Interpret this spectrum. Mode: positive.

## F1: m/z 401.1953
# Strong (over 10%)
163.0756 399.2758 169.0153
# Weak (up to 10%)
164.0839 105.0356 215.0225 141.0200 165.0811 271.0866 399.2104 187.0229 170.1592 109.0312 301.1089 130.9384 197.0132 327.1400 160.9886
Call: C23H29O6+; most likely C23H28O6 as [M+H]+. No structure assigned. A better scan would help confirm this. (p = 0.75). Elutes at 390 s.
Possible structures for C23H28O6 [M+H]+ (probability): 0.11 2-[2-(2-benzoyloxypropoxy)propoxy]propyl benzoate, CC(COC(=O)c1ccccc1)OCC(C)OCC(C)OC(=O)c1ccccc1; 0.89 none of these
Assigned peaks: 163.0756 = C10H11O2+

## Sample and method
Organism: Homo sapiens
MS platform: maXis
Preparation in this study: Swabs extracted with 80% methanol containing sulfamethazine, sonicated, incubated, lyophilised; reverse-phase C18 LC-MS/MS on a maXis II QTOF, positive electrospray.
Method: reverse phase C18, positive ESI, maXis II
Treatment: decomposition of donor body outdoors
Material: skin swab
Extract: 80% methanol
Clinical group: deceased
Data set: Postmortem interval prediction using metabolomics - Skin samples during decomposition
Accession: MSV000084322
